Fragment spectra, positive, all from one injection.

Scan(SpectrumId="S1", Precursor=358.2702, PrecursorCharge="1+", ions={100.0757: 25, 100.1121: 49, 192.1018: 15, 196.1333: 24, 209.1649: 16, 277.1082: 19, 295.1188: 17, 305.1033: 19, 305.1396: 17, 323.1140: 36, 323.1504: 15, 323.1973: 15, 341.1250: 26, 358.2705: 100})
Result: The ion is C18H36N3O4+. A better scan would help confirm this. It comes off at 3.6 min.

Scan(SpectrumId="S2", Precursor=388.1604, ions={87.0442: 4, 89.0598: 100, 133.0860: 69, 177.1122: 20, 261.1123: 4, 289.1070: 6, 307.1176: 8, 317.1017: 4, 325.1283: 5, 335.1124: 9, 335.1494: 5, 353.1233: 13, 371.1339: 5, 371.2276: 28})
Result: Likely formula C17H22O9 ([M+NH4]+, ion C17H26NO9+). Estimated probability 0.85. It comes off at 3.6 min.
Fragment ions: m/z 371.1339 C17H23O9+ (loss of NH3) | m/z 353.1233 C17H21O8+ (loss of H2O + NH3) | m/z 335.1124 C17H19O7+ (loss of 2 H2O + NH3) | m/z 325.1283 C16H21O7+ (loss of CH5NO2) | m/z 307.1176 C16H19O6+ (loss of CH7NO3) | m/z 289.1070 C16H17O5+ (loss of CH9NO4) | m/z 177.1122 C8H17O4+ | m/z 133.0860 C6H13O3+ | m/z 89.0598 C4H9O2+ | m/z 87.0442 C4H7O2+

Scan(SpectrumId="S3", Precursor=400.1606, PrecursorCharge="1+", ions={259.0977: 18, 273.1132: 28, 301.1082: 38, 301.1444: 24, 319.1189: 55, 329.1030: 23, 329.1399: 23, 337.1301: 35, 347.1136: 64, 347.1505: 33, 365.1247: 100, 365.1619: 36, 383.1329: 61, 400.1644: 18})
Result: Likely formula C18H22O9 ([M+NH4]+, ion C18H26NO9+). Estimated probability 0.98. It comes off at 3.6 min.
Fragment ions: m/z 400.1644 C18H26NO9+ precursor | m/z 383.1329 C18H23O9+ (loss of NH3) | m/z 347.1136 C18H19O7+ (loss of 2 H2O + NH3) | m/z 329.1030 C18H17O6+ (loss of H9NO3) | m/z 301.1082 C17H17O5+ (loss of CH9NO4) | m/z 273.1132 C16H17O4+ | m/z 259.0977 C15H15O4+

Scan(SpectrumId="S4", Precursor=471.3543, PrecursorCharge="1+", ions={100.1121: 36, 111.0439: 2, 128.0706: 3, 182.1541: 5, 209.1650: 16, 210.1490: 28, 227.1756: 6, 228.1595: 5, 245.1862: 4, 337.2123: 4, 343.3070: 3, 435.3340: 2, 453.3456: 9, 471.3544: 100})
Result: [M+H]+ of C24H46N4O5; a weak lead is NCCCCCCNC(=O)CCCCC(=O)NCCCCCCNC(=O)CCCCC(=O)O or something close to it. Estimated probability 0.52. It comes off at 3.7 min.
Fragment ions: m/z 471.3544 C24H47N4O5+ precursor | m/z 435.3340 C24H43N4O3+ (loss of 2 H2O) | m/z 343.3070 C18H39N4O2+ | m/z 245.1862 C12H25N2O3+ | m/z 228.1595 C12H22NO3+ | m/z 227.1756 C12H23N2O2+ | m/z 210.1490 C12H20NO2+ | m/z 209.1650 C12H21N2O+ | m/z 182.1541 C11H20NO+ | m/z 128.0706 C6H10NO2+ | m/z 111.0439 C6H7O2+ | m/z 100.1121 C6H14N+
Chance of each structure for C24H46N4O5 [M+H]+: NCCCCCCNC(=O)CCCCC(=O)NCCCCCCNC(=O)CCCCC(=O)O (0.39) | something else (0.61)

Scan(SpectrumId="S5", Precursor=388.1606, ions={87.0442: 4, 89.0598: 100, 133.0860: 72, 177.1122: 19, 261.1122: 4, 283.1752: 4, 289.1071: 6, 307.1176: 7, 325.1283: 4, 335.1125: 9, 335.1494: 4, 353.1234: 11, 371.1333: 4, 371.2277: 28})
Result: Likely formula C17H22O9 ([M+NH4]+, ion C17H26NO9+). Estimated probability 0.86. It comes off at 3.7 min.
Fragment ions: m/z 353.1234 C17H21O8+ (loss of H2O + NH3) | m/z 335.1125 C17H19O7+ (loss of 2 H2O + NH3) | m/z 325.1283 C16H21O7+ (loss of CH5NO2) | m/z 307.1176 C16H19O6+ (loss of CH7NO3) | m/z 289.1071 C16H17O5+ (loss of CH9NO4) | m/z 177.1122 C8H17O4+ | m/z 133.0860 C6H13O3+ | m/z 89.0598 C4H9O2+

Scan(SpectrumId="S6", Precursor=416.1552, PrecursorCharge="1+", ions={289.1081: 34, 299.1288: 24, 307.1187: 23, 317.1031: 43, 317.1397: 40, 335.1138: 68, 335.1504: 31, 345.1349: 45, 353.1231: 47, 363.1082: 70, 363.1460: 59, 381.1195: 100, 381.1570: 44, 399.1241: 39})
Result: Likely formula C18H22O10 ([M+NH4]+, ion C18H26NO10+). Estimated probability 0.99. It comes off at 3.6 min.
Fragment ions: m/z 363.1082 C18H19O8+ (loss of 2 H2O + NH3) | m/z 353.1231 C17H21O8+ (loss of CH5NO2) | m/z 317.1031 C17H17O6+ (loss of CH9NO4) | m/z 307.1187 C16H19O6+ | m/z 289.1081 C16H17O5+

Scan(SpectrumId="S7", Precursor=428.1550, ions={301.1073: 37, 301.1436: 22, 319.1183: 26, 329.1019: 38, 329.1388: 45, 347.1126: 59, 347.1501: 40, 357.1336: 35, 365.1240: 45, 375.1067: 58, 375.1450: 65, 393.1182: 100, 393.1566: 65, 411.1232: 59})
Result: Likely formula C19H22O10 ([M+NH4]+, ion C19H26NO10+). Estimated probability 0.89. It comes off at 3.6 min.
Fragment ions: m/z 393.1182 C19H21O9+ (loss of H2O + NH3) | m/z 375.1067 C19H19O8+ (loss of 2 H2O + NH3) | m/z 365.1240 C18H21O8+ (loss of CH5NO2) | m/z 347.1126 C18H19O7+ (loss of CH7NO3) | m/z 329.1019 C18H17O6+ (loss of CH9NO4) | m/z 319.1183 C17H19O6+ | m/z 301.1436 C18H21O4+ | m/z 301.1073 C17H17O5+

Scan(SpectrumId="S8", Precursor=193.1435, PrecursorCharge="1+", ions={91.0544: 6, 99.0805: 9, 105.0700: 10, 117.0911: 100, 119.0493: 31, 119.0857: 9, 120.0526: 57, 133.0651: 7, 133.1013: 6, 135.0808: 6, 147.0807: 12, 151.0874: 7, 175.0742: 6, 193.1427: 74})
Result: Likely formula C9H20O4 ([M+H]+, ion C9H21O4+). Class: Organooxygen compounds. A better scan would help confirm this. Estimated probability 0.91. It comes off at 3.6 min.
Fragment ions: m/z 193.1427 C9H21O4+ precursor | m/z 117.0911 C6H13O2+ (loss of C3H8O2) | m/z 105.0700 C8H9+ (loss of CH12O4) | m/z 99.0805 C6H11O+ (loss of C3H10O3) | m/z 91.0544 C7H7+
Chance of each structure for C9H20O4 [M+H]+: 3-[3-(3-hydroxypropoxy)propoxy]propan-1-ol, OCCCOCCCOCCCO (0.06) | 1-[2-(2-hydroxypropoxy)propoxy]propan-2-ol, CC(O)COCC(C)OCC(C)O (0.06) | 2-[2-(2-hydroxypropoxy)propoxy]propan-1-ol, CC(O)COC(C)COC(C)CO (0.04) | 2-[1-(2-hydroxypropoxy)propan-2-yloxy]propan-1-ol, CC(O)COCC(C)OC(C)CO (0.03) | something else (0.81)

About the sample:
Source given for the study: environmental samples
MS platform: Q Exactive
Study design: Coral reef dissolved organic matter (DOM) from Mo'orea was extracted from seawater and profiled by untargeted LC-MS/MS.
Method: Q Exactive LC-MS/MS, PPL extract
Setting: coral reef, Mo'orea
Material: seawater DOM (PPL extract)
Project: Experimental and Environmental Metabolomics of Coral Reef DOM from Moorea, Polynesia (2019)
